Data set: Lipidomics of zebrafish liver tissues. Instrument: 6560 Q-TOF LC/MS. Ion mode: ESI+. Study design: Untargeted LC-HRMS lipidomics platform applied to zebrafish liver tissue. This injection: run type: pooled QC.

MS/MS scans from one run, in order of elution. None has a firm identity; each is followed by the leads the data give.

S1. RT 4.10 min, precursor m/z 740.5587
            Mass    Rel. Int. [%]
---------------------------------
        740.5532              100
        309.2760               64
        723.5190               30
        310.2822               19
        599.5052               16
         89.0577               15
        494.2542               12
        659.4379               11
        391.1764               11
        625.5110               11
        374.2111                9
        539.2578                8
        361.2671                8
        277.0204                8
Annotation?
Composition C38H78NO12+; not identified further. This scan alone may not settle the call.

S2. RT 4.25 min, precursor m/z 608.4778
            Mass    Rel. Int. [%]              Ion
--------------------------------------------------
        309.2784              100      C20H37O2+
        526.2880               21
        527.2898               10
         89.0581                8
        184.0742                7
        465.2331                6
        221.1534                5      C14H21O2+
        239.1450                4
        255.1156                4
        133.0848                4
        373.2065                4
        163.1437                3
        521.3678                3
        548.2628                2
What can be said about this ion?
Ion C32H66NO9+, likely [M+NH4]+ of C32H62O9; structure open. This scan alone may not settle the call. Confidence 0.92.
Possible structures for C32H62O9 [M+NH4]+ (probability): CCCCCCCCC=CCCCCCCCC(=O)OCCOCCOCCOCCOCCOCCOCCO (in silico), p=0.15; not listed, p=0.85

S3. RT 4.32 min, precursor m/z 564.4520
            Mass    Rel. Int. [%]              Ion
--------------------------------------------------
        309.2791              100      C20H37O2+
        115.0737               16
         73.0479               16
        123.0420               16
        459.3578               13
        183.0629               12
        153.0523               10
        564.4584                9
        104.1042                8
        222.1217                8
        291.2693                8       C20H35O+
        225.1063                5
        505.3095                5
What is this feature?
Best ion formula, uncertain: C30H62NO8+. This scan alone may not settle the call. Confidence 0.79.

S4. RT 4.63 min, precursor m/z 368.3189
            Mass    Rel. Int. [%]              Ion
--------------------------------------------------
         91.0538              100          C7H7+
         84.0429               39
        101.0589               20        C5H9O2+
         72.0879               19
         95.0456               16
         92.0567               14
        266.2656                9
        105.0709                5
Best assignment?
Best ion formula, uncertain: C22H42NO3+. Confidence 0.65.

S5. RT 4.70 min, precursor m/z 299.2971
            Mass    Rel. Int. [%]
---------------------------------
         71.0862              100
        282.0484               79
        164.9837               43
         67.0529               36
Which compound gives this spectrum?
Ion C19H39O2+, likely [M+H]+ of C19H38O2; structure open.

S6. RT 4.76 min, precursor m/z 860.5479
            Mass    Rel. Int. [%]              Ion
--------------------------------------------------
        860.5418              100      precursor
        801.4623               11 C43H71NaO10P+ (loss of C3H9N)
        677.4751                5
        844.5678                3
        416.2138                3
        802.4718                3 C43H72NaO10P+•
        552.3298                2
        773.4498                1
        556.3087                1
        675.5093                1
        700.5008                1
        579.2975                1
        610.1481                1
What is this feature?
Ion C46H80NNaO10P+, likely [M+Na]+ of C46H80NO10P; structure open. Class: Glycerophospholipids. Confidence 0.74.

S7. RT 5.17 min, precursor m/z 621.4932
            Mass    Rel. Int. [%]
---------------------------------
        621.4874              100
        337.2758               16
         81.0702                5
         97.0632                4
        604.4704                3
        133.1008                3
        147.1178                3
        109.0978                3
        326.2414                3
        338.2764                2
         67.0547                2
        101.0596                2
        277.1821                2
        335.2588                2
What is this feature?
By mass alone: 133.1008 C10H13+, 81.0702 C6H9+, 67.0547 C5H7+. No confident formula. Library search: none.

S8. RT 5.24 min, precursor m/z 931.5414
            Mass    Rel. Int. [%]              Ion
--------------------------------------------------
        931.5316              100      precursor
        671.4998               93
        672.5024               18
        639.1021               15
        283.0205               15
        269.2295               10
        846.5650                9
        229.1938                9
        571.1810                8
        215.1077                8      C14H15O2+
        878.1617                7
        373.0911                6
        417.0237                5
        195.1261                3
Identity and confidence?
Ion C49H81NaO13P+, likely [M+Na]+ of C49H81O13P; structure open. Confidence 0.76.

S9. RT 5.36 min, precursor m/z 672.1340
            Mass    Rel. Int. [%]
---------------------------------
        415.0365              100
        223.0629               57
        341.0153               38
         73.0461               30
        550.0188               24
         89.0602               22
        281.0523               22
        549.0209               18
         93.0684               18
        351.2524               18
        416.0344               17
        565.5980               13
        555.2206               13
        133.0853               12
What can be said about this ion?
By mass alone: 89.0602 C4H9O2+. No confident formula. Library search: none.

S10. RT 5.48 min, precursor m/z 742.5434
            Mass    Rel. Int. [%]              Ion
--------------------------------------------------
        308.2936              100      C20H38NO+
        306.2775               76      C20H36NO+
        324.2872               16     C20H38NO2+
        307.2813               12
        498.4070               10    C29H57NO3P+
        371.1061               10
        339.2893                9      C21H39O3+
        429.0863                6
        355.0656                6
        326.3040                5     C20H40NO2+
        430.0987                5
        707.3719                4
        425.3348                4
        493.3466                2
Best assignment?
Ion C41H77NO8P+, likely [M+H]+ of C41H76NO8P; structure open. Class: Glycerophospholipids. Confidence 0.72.
Possible structures for C41H76NO8P [M+H]+ (probability): CCCCCC=CCC=CCCCCCCCC(=O)OCC(O)COP(=O)(O)OCCNC(=O)CCCCCCCCCC=CCCCCCC, p=0.30; not listed, p=0.70

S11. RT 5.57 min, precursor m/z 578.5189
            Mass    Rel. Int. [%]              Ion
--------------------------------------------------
        560.5017              100 C36H66NO3+ (loss of H2O)
        561.5098               39    C36H67NO3+•
        542.4900               31 C36H64NO2+ (loss of 2 H2O)
        563.0760               24
        113.0588               19        C6H9O2+
        279.2300               19      C18H31O2+
         73.0463               18
        252.2679               15       C17H34N+
        209.0743               14
        489.0494               13
        207.0342               12
        416.0387               10
        263.0927               10
        341.0146               10
Best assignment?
Ion C36H68NO4+, likely [M+H]+ of C36H67NO4; structure open. Confidence 0.81.

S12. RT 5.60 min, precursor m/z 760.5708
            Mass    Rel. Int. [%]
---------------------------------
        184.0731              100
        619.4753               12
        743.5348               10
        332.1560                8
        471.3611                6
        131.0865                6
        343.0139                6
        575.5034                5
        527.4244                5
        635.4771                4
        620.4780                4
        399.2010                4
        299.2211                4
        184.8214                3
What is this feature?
Losses from the precursor: NH3 to 743.5348. By mass alone: 131.0865 C10H11+. No confident formula. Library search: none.

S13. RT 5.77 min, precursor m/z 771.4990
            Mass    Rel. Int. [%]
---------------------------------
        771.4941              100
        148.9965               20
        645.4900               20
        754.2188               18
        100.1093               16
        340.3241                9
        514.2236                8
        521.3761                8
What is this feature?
Best ion formula, uncertain: C43H73NaO8P+. Another ion of the same compound would help confirm this.

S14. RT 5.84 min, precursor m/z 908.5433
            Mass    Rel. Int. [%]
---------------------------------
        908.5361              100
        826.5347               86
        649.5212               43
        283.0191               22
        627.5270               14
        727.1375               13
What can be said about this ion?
Tentatively the lipid PI 38:5 (C47H81O13P, [M+Na]+). What was isolated is the M+1 isotope of that ion. Confidence 0.64.

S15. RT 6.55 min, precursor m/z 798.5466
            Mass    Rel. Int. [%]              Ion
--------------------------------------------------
        184.0760              100      C12H10NO+
        783.5673                5
What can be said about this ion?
Ion C42H82KNO8P+, likely [M+K]+ of C42H82NO8P; structure open. Class: Glycerophospholipids. This scan alone may not settle the call. Confidence 0.80.

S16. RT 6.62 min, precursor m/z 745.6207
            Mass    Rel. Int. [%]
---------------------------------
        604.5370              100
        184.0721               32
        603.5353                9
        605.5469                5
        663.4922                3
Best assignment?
Best ion formula, uncertain: C42H86N2O6P+.

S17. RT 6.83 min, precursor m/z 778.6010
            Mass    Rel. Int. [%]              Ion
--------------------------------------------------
        184.0733              100     C5H15NO4P+
        387.2895               54      C25H39O3+
        392.2909               26    C20H43NO4P+
        637.5415               22      C39H73O6+
         67.0547               16          C5H7+
        185.0713               16
        355.0687               13
        431.0888               11
        275.1275               10      C16H19O4+
        263.2312                9
        551.5117                9
        596.4790                8
        186.0791                8
        429.0765                7
Annotation?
Best ion formula, uncertain: C42H85NO9P+. Confidence 0.68.

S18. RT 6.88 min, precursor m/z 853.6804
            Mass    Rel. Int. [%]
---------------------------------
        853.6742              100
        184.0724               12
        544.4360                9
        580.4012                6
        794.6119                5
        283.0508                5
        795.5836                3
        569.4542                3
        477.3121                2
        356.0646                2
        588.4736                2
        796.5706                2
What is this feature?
Best ion formula, uncertain: C47H95N2NaO7P+. Another ion of the same compound would help confirm this. Confidence 0.85.

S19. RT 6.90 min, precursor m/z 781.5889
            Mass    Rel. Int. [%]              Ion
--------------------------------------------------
        184.0729              100     C5H15NO4P+
        131.0873               39
        146.9826               31
        390.3127               30
        185.0805               28       C9H13O4+
        723.5074               23 C40H72N2O7P+ (loss of C4H10)
        388.2925               21
        135.1169               16        C10H15+
        357.0738               15
        641.5663               14
        722.5582               14    C43H79O6P+•
        618.5136               14
        679.1363               12
         98.9848               12         H4O4P+
Which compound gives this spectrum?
Best ion formula, uncertain: C44H82N2O7P+. Confidence 0.74.

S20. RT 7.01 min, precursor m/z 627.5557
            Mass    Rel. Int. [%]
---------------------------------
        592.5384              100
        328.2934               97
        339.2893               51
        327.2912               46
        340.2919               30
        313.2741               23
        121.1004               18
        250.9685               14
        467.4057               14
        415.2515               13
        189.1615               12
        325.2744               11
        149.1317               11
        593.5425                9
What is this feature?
By mass alone: 149.1317 C11H17+, 121.1004 C9H13+. No confident formula. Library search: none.

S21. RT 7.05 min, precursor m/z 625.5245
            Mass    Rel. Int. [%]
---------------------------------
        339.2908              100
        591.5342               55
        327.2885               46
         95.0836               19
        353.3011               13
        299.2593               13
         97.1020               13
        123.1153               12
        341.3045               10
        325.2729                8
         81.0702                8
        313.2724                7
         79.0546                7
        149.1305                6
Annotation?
By mass alone: 97.1020 C7H13+, 81.0702 C6H9+, 79.0546 C6H7+. No confident formula. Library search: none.

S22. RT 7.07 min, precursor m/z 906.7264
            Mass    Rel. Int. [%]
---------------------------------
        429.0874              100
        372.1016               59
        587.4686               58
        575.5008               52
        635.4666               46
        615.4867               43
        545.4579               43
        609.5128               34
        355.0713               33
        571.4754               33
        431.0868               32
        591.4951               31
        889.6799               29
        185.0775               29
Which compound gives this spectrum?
No confident formula. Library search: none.

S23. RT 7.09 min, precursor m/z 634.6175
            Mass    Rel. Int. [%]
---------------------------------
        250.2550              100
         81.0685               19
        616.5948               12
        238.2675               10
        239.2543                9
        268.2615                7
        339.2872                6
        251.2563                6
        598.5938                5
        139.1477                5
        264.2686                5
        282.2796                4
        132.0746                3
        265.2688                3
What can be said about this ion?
Composition C41H80NO3+; not identified further. This scan alone may not settle the call.

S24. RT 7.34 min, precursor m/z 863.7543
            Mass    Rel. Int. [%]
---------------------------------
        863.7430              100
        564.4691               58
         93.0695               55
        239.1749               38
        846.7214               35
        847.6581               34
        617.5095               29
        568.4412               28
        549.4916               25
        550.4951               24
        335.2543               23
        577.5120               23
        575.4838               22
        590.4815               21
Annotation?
Losses from the precursor: NH3 to 846.7214. By mass alone: 93.0695 C7H9+. No confident formula. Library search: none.

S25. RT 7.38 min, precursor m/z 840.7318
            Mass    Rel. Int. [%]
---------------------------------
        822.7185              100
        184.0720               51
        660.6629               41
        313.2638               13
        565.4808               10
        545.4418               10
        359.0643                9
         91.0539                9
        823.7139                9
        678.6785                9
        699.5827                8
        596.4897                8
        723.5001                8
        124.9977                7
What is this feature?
Losses from the precursor: C6H12O6 to 660.6629. By mass alone: 91.0539 C7H7+. No confident formula. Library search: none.

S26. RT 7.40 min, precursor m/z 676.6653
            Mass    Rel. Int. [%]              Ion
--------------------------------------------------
        658.6455              100 C44H84NO2+ (loss of H2O)
        659.6590               31
        264.2651               12
        209.1913               10
        676.6624                9      precursor
         95.0860                7         C7H11+
        282.2741                6
        640.6422                3
Which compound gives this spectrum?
Ion C44H86NO3+, likely [M+H]+ of C44H85NO3; structure open. Confidence 0.89.

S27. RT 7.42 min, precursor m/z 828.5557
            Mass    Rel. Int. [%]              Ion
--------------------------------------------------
        184.0731              100
        828.5518               83      precursor
        769.4788               18 C43H71NaO8P+ (loss of C3H9N)
         94.0730               13
        553.5018                8
        510.4609                4    C33H61NNaO+
Annotation?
Best ion formula, uncertain: C46H80NNaO8P+. Another ion of the same compound would help confirm this. Confidence 0.68.

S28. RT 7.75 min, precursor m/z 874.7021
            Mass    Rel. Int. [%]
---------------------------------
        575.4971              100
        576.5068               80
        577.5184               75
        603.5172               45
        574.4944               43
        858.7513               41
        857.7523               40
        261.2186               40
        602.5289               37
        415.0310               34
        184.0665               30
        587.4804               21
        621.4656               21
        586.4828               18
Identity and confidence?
Best ion formula, uncertain: C55H94NaO6+.

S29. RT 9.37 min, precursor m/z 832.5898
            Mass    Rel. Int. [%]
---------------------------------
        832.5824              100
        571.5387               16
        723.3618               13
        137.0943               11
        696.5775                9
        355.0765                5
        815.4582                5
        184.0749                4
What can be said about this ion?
Best ion formula, uncertain: C48H83NO8P+.
